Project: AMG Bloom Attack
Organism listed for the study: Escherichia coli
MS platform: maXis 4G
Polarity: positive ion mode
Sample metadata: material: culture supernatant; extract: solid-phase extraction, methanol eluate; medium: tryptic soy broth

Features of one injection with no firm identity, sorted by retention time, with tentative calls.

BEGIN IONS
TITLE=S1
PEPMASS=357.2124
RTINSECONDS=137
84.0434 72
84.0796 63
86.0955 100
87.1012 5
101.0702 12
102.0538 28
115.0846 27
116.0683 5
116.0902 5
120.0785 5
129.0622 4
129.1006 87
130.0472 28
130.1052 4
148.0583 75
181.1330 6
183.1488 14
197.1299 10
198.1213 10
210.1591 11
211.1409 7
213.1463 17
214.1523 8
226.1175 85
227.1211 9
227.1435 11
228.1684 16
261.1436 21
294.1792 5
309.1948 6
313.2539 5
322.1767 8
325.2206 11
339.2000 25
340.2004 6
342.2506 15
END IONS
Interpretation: Ion C16H29N4O5+, likely [M+H]+ of C16H28N4O5; structure open.
Fragment ions: 84.0434: C4H6NO+; 84.0796: C5H10N+; 86.0955: C5H12N+; 101.0702: C4H9N2O+; 102.0538: C4H8NO2+; 115.0846: C5H11N2O+; 120.0785: C8H10N+; 129.1006: C6H13N2O+; 148.0583: C5H10NO4+; 181.1330: C10H17N2O+ (C6H12N2O4 lost); 183.1488: C10H19N2O+ (C6H10N2O4 lost); 198.1213: C9H16N3O2+ (C7H13NO3 lost); 210.1591: C11H20N3O+ (C5H9NO4 lost); 211.1409: C11H19N2O2+ (C5H10N2O3 lost); 213.1463: C12H21O3+ (C4H8N4O2 lost); 226.1175: C10H16N3O3+ (C6H13NO2 lost); 228.1684: C11H22N3O2+ (C5H7NO3 lost); 261.1436: C11H21N2O5+ (C5H8N2 lost); 294.1792: C15H24N3O3+ (CH5NO2 lost); 322.1767: C16H24N3O4+ (H2O + NH3 lost); 339.2000: C16H27N4O4+ (H2O lost)

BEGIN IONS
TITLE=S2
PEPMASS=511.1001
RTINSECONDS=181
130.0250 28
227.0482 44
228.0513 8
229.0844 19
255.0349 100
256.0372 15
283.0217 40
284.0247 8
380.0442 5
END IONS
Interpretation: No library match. Candidate ion formulas, none certain: C21H23N2O11S+, score 0.08.

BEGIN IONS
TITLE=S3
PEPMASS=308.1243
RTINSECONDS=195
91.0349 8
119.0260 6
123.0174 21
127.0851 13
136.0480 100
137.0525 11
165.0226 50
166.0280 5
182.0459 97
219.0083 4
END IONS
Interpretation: Ion formula probably C17H19NNaO3+. This ion alone may not settle the call.

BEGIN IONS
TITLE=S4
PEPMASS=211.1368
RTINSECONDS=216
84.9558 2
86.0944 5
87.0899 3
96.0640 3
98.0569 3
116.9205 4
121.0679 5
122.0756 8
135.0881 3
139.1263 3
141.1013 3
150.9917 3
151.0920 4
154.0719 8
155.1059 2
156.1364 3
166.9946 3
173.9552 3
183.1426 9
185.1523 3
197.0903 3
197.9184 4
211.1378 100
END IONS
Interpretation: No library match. No formula scored well.

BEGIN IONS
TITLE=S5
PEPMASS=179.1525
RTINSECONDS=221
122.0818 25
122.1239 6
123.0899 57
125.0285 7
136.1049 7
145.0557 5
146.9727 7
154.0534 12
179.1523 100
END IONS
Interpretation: Ion C11H19N2+, likely [M+H]+ of C11H18N2; structure open. This scan alone may not settle the call.
Fragment ions: 123.0899: C7H11N2+ (C4H8 lost); 179.1523: C11H19N2+ (precursor)
Ranked candidates for C11H18N2 [M+H]+: Cc1cnc(C)c(CCC(C)C)n1 (26%); 3,5-dimethyl-2-(3-methylbutyl)pyrazine, Cc1cnc(CCC(C)C)c(C)n1 (10%); 5-Isopentyl-2,3-dimethylpyrazine, Cc1ncc(CCC(C)C)nc1C (6%); 3,5-dimethyl-2-pentylpyrazine, CCCCCc1ncc(C)nc1C (3%); not listed (55%)

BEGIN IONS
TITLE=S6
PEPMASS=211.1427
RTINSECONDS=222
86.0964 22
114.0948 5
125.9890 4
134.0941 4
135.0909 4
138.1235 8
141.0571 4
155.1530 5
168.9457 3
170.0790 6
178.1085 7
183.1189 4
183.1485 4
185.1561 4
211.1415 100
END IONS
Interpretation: Tentatively Cyclo(proline-leucine), CC(C)CC1NC(=O)C2CCCN2C1=O or a related isomer (C11H18N2O2, [M+H]+). Likely class: Carboxylic acids and derivatives.
Fragment ions: 86.0964: C5H12N+ (C6H7NO2 lost); 134.0941: C9H12N+ (C2H7NO2 lost); 135.0909: C8H11N2+ (C3H8O2 lost); 155.1530: C9H19N2+ (C2O2 lost); 183.1485: C10H19N2O+ (CO lost); 211.1415: C11H19N2O2+ (precursor)
Ranked candidates for C11H18N2O2 [M+H]+: Cyclo(proline-leucine), CC(C)CC1NC(=O)C2CCCN2C1=O (39%); CCCCC1NC(=O)C2CCCN2C1=O (6%); not listed (55%)

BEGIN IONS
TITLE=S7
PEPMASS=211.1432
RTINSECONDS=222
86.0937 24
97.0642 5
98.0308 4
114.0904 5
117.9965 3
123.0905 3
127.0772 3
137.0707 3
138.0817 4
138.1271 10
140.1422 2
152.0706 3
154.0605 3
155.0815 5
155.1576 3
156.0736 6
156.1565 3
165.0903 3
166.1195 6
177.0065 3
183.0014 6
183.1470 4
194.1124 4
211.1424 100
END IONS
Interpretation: The ion is C11H19N2O2+. This scan alone may not settle the call.

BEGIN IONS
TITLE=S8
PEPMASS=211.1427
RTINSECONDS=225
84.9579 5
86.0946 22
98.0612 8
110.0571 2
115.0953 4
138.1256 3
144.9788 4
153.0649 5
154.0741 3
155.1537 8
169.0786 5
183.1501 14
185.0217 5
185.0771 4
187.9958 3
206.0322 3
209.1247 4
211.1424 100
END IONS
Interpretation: Ion C11H19N2O2+, likely [M+H]+ of C11H18N2O2; structure open.

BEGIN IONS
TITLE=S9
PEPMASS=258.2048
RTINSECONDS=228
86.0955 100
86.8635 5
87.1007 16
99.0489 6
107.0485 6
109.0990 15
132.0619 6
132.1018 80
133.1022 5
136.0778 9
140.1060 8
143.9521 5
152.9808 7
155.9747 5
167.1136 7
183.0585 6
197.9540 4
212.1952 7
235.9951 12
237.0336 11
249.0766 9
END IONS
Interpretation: Ion C14H28NO3+, likely [M+H]+ of C14H27NO3; structure open. Likely class: Carboxylic acids and derivatives. This scan alone may not settle the call.
Fragment ions: 86.0955: C5H12N+ (C9H16O3 lost); 107.0485: C7H7O+ (C7H21NO2 lost); 109.0990: C8H13+ (C6H15NO3 lost); 132.1018: C6H14NO2+ (C8H14O lost); 140.1060: C8H14NO+ (C6H14O2 lost)

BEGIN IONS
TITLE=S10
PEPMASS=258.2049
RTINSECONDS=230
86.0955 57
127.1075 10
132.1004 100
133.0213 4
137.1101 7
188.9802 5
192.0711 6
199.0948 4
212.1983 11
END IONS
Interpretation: Ion C14H28NO3+, likely [M+H]+ of C14H27NO3; structure open. Likely class: Carboxylic acids and derivatives. This scan alone may not settle the call.
Fragment ions: 86.0955: C5H12N+ (C9H16O3 lost); 132.1004: C6H14NO2+ (C8H14O lost); 212.1983: C13H26NO+ (CH2O2 lost)

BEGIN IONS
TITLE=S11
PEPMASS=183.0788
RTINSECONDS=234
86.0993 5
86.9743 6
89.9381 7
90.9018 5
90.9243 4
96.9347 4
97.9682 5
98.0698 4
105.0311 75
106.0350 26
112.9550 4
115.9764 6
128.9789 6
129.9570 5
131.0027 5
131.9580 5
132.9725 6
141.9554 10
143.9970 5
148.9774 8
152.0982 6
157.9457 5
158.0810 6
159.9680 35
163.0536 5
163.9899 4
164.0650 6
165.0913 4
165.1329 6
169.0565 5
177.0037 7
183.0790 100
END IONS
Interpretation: The ion is C13H11O+. This scan alone may not settle the call.

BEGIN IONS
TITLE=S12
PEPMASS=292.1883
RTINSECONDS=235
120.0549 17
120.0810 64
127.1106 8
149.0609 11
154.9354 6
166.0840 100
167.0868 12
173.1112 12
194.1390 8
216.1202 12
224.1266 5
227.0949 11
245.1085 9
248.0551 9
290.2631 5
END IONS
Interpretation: Ion C17H26NO3+, likely [M+H]+ of C17H25NO3; structure open. This scan alone may not settle the call.
Fragment ions: 120.0810: C8H10N+ (C9H16O3 lost); 127.1106: C8H15O+ (C9H11NO2 lost); 166.0840: C9H12NO2+ (C8H14O lost); 224.1266: C12H18NO3+ (C5H8 lost)
Ranked candidates for C17H25NO3 [M+H]+: Phe-C8:0, CCCCCCCC(=O)NC(Cc1ccccc1)C(=O)O (19%); CC(C)CCCCC(=O)NC(Cc1ccccc1)C(=O)O (in silico) (3%); not listed (78%)

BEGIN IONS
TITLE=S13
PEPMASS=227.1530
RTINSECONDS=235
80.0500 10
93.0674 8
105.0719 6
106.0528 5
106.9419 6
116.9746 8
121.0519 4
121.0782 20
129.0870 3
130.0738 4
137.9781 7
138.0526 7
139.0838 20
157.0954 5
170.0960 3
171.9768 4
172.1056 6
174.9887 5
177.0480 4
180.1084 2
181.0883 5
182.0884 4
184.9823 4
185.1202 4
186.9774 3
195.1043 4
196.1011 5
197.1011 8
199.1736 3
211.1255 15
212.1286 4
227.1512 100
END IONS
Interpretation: Ion formula probably C15H19N2+. This scan alone may not settle the call.

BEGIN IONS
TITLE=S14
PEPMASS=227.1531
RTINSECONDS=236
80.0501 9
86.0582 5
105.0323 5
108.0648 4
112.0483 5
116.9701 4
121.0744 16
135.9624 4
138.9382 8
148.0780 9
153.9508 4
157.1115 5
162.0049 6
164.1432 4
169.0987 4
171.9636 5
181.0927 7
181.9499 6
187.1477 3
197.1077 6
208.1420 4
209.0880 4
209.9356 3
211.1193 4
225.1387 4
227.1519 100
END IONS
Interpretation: Ion formula probably C15H19N2+. This scan alone may not settle the call.

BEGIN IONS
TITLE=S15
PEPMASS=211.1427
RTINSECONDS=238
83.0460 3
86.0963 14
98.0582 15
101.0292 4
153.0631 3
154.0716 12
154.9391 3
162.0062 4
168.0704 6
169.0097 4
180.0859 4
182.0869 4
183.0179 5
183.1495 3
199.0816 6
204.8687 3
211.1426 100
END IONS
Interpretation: Tentatively Cyclo(proline-leucine), CC(C)CC1NC(=O)C2CCCN2C1=O or a related isomer (C11H18N2O2, [M+H]+). This scan alone may not settle the call.
Fragment ions: 86.0963: C5H12N+ (C6H7NO2 lost); 98.0582: C5H8NO+ (C6H11NO lost); 153.0631: C7H9N2O2+ (C4H10 lost); 183.1495: C10H19N2O+ (CO lost); 211.1426: C11H19N2O2+ (precursor)
Ranked candidates for C11H18N2O2 [M+H]+: Cyclo(proline-leucine), CC(C)CC1NC(=O)C2CCCN2C1=O (52%); not listed (48%)

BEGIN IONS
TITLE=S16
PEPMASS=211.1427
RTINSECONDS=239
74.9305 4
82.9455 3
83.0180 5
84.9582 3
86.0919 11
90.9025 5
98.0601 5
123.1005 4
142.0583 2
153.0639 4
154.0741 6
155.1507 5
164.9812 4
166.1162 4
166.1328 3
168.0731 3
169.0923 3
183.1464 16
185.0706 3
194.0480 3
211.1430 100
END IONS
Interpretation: The ion is C11H19N2O2+. This scan alone may not settle the call.
